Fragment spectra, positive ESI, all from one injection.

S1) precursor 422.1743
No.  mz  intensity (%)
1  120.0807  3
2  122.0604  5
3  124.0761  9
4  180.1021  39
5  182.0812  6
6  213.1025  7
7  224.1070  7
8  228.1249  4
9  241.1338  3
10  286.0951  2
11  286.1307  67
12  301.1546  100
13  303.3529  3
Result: Small ions: 124.0761 C7H10NO+, 122.0604 C7H8NO+. Retention time: 3.5 min.

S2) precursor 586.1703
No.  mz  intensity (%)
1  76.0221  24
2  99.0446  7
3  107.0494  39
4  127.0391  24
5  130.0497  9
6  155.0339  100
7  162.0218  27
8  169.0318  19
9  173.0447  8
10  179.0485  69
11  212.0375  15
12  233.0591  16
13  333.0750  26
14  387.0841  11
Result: Small ions: 173.0447 C7H9O5+, 127.0391 C6H7O3+, 107.0494 C7H7O+, 99.0446 C5H7O2+. Retention time: 3.5 min.

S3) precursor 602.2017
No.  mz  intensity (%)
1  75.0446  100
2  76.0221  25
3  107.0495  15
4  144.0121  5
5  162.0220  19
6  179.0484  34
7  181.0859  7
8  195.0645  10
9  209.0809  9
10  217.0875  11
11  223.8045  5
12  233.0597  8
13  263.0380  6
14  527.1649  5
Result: Small ions: 107.0495 C7H7O+, 75.0446 C3H7O2+. Retention time: 3.7 min.

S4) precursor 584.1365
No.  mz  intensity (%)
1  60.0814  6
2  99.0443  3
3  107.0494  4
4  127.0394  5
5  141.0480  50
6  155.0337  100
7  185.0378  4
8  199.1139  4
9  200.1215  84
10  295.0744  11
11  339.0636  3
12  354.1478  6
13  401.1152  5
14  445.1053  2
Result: Small ions: 127.0394 C6H7O3+, 60.0814 C3H10N+. Retention time: 3.7 min.

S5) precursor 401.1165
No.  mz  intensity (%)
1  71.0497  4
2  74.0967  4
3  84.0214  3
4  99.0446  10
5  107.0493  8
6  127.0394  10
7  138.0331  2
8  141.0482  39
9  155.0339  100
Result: Ranked ion formulas (unconfirmed): C20H21N2O5S+ (87% of fragment height). The first would be C20H20N2O5S as [M+H]+. Assuming C20H21N2O5S+: fragment formulas: 155.0339 C7H7O4+, 141.0482 C6H9N2S+, 127.0394 C6H7O3+. Retention time: 3.8 min.

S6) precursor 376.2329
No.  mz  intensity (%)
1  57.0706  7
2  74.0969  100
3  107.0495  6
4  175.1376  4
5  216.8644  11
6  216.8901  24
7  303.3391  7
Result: Small ions: 107.0495 C7H7O+, 74.0969 C4H12N+. Ranked ion formulas (unconfirmed): C18H34NO7+ (44% of fragment height). Retention time: 3.8 min.

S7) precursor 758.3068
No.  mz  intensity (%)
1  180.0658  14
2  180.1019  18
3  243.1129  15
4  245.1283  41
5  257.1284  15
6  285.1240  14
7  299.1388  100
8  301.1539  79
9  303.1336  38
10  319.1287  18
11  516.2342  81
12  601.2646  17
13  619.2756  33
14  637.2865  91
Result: Unassigned. Retention time: 3.8 min.

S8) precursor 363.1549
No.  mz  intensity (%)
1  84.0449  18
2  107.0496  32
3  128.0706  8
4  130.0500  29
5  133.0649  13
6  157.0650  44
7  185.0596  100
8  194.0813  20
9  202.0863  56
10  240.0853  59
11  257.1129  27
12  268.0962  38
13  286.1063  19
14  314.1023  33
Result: Small ions: 157.0650 C11H9O+, 133.0649 C9H9O+, 130.0500 C5H8NO3+, 128.0706 C6H10NO2+, 107.0496 C7H7O+, 84.0449 C4H6NO+. Commonly read as 84.0449 (glutamate or glutamine fragment), though other structures fit. Retention time: 3.9 min.

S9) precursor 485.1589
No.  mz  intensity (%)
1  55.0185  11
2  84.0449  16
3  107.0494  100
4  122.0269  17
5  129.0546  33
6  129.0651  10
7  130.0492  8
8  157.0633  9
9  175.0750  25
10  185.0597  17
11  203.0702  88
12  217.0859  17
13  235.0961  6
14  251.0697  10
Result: Small ions: 129.0546 C6H9O3+, 107.0494 C7H7O+, 84.0449 C4H6NO+. Commonly read as 84.0449 (glutamate or glutamine fragment), though other structures fit. Retention time: 3.9 min.

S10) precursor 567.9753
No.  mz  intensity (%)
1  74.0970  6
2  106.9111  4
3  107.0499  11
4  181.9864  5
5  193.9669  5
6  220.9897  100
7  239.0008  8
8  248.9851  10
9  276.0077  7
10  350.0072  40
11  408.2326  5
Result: Small ions: 107.0499 C7H7O+, 74.0970 C4H12N+. Retention time: 3.9 min.

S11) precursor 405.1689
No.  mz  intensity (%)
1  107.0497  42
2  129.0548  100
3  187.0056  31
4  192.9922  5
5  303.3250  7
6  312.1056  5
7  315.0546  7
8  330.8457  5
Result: Small ions: 129.0548 C6H9O3+, 107.0497 C7H7O+. Retention time: 4.1 min.

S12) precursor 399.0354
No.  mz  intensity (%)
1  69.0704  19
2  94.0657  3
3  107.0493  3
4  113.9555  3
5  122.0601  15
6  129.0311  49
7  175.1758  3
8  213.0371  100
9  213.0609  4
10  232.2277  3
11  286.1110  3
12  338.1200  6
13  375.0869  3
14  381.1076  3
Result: Small ions: 122.0601 C7H8NO+, 69.0704 C5H9+. Ranked ion formulas (unconfirmed): C17H11ClF3N2O4+ (66% of fragment height). Retention time: 4.1 min.

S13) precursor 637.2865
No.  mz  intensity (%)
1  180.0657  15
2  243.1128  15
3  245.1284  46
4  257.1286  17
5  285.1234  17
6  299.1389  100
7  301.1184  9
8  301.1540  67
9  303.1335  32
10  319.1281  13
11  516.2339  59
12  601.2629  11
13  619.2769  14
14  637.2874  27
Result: Losses from the precursor: H2O to 619.2769. Retention time: 4.1 min.

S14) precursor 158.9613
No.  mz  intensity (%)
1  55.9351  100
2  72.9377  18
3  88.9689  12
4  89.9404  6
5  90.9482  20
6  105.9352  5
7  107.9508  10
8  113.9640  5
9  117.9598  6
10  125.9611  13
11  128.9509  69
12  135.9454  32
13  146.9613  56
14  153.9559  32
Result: Reads as inorganic or metal-containing ion. Retention time: 4.1 min.

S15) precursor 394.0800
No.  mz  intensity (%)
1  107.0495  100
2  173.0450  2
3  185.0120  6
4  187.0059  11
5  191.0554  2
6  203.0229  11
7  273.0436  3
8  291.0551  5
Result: Ranked ion formulas (unconfirmed): C17H17ClN3O6+ (90% of fragment height). The first would be C17H16ClN3O6 as [M+H]+. Assuming C17H17ClN3O6+: assigned ions: 203.0229 C7H8ClN2O3+, 107.0495 C7H7O+. Retention time: 4.1 min.

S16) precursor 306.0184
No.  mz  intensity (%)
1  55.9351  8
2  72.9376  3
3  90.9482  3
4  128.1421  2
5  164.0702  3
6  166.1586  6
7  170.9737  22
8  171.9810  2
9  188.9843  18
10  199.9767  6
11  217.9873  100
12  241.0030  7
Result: Reads as inorganic or metal-containing ion. Retention time: 4.2 min.

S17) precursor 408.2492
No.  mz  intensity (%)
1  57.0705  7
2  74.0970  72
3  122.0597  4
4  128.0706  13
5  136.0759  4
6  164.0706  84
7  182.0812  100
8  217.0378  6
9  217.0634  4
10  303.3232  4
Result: Small ions: 128.0706 C6H10NO2+, 74.0970 C4H12N+, 57.0705 C4H9+. Retention time: 4.3 min.

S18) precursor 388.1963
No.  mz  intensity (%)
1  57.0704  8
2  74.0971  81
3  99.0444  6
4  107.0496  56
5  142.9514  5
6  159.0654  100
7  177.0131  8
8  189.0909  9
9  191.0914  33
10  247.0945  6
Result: Ranked ion formulas (unconfirmed): C18H30NO8+ (78% of fragment height). Assuming C18H30NO8+: main product ions: 191.0914 C8H15O5+, 189.0909 C12H13O2+, 159.0654 C7H11O4+, 107.0496 C7H7O+. Retention time: 4.3 min.

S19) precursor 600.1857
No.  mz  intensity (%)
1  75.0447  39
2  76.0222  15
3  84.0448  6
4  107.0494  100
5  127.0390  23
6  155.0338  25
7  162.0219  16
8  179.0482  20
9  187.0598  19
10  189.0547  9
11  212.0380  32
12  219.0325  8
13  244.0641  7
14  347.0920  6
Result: Small ions: 127.0390 C6H7O3+, 107.0494 C7H7O+, 84.0448 C4H6NO+, 75.0447 C3H7O2+. Ranked ion formulas (unconfirmed): C25H34N3O12S+ (90% of fragment height). Retention time: 4.4 min.

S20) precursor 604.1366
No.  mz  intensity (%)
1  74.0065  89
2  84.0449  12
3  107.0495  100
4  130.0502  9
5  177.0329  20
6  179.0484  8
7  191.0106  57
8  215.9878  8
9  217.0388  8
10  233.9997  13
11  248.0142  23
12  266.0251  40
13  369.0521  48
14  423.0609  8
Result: Small ions: 130.0502 C5H8NO3+, 107.0495 C7H7O+, 84.0449 C4H6NO+. Retention time: 4.5 min.

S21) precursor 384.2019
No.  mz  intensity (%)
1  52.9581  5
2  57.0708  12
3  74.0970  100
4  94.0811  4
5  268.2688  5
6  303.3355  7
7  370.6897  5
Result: Ion formula probably C19H30NO7+. A better scan would help confirm this. Retention time: 4.5 min.

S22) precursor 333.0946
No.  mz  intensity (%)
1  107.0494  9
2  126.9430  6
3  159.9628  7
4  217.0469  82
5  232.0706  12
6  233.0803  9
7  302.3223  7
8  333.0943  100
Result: Peaks explained: 217.0469 C10H10NaO4+, 107.0494 C7H7O+. Ion formula probably C15H18NaO7+. Retention time: 4.5 min.

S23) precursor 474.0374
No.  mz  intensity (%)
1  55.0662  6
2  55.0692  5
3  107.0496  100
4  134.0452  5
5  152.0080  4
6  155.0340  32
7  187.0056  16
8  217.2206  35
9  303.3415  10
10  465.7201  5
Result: Small ions: 155.0340 C7H7O4+, 107.0496 C7H7O+. Retention time: 4.6 min.

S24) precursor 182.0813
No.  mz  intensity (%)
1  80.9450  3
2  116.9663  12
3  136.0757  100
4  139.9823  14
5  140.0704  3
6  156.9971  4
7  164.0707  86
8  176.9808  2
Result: Losses from the precursor: H2O to 164.0707, CH2O2 to 136.0757. Assigned ions: 164.0707 C9H10NO2+, 136.0757 C8H10NO+. Likely formula C9H11NO3 ([M+H]+, ion C9H12NO3+). Retention time: 4.7 min.
Structure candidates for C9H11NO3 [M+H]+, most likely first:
Tyrosine, NC(Cc1ccc(O)cc1)C(=O)O (0.13)
other (0.87)

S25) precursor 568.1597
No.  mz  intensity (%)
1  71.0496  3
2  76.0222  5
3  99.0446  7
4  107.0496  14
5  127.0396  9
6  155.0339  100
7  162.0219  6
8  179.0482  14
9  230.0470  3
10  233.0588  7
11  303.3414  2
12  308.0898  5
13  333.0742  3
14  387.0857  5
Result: Small ions: 127.0396 C6H7O3+, 107.0496 C7H7O+, 99.0446 C5H7O2+. Ranked ion formulas (unconfirmed): C24H30N3O11S+ (86% of fragment height). Retention time: 4.8 min.

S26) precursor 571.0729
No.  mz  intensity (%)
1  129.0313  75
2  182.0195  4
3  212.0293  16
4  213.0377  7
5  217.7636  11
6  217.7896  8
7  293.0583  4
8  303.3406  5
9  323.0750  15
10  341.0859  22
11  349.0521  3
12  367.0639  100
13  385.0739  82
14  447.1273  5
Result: Ranked ion formulas (unconfirmed): C21H24NaO15S+ (79% of fragment height). The first would be C21H24O15S as [M+Na]+. Assuming C21H24NaO15S+: peaks explained: 447.1273 C20H24NaO10+, 385.0739 C18H18NaO6S+, 129.0313 C7H6NaO+. Retention time: 4.8 min.

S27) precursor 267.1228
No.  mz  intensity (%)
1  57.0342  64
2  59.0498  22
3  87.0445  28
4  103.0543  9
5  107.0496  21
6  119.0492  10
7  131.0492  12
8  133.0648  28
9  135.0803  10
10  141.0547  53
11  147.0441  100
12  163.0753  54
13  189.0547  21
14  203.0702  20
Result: Losses from the precursor: C5H8O4 to 135.0803. Main product ions: 163.0753 C10H11O2+, 147.0441 C9H7O2+, 141.0547 C7H9O3+, 133.0648 C9H9O+, 87.0445 C4H7O2+, 57.0342 C3H5O+. Likely formula C14H18O5 ([M+H]+, ion C14H19O5+). Retention time: 5.0 min.

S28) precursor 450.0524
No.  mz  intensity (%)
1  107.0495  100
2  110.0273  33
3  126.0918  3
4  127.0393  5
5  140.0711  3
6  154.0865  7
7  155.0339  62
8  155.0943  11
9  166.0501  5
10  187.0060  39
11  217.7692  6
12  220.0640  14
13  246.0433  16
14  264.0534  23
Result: Small ions: 166.0501 C8H8NO3+, 154.0865 C8H12NO2+, 127.0393 C6H7O3+, 107.0495 C7H7O+. Ranked ion formulas (unconfirmed): C19H17ClN3O6S+ (94% of fragment height). Retention time: 5.1 min.

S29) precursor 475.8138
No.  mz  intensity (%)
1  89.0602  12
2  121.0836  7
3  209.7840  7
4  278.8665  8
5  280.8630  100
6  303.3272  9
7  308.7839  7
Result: Reads as inorganic or metal-containing ion. Retention time: 5.2 min.

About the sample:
Source given for the study: environmental samples
MS platform: Q Exactive HF
Preparation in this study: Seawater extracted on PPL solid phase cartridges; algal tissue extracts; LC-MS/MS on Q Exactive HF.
Sample: setting: kelp forest site 1; material: algal tissue extract
Project: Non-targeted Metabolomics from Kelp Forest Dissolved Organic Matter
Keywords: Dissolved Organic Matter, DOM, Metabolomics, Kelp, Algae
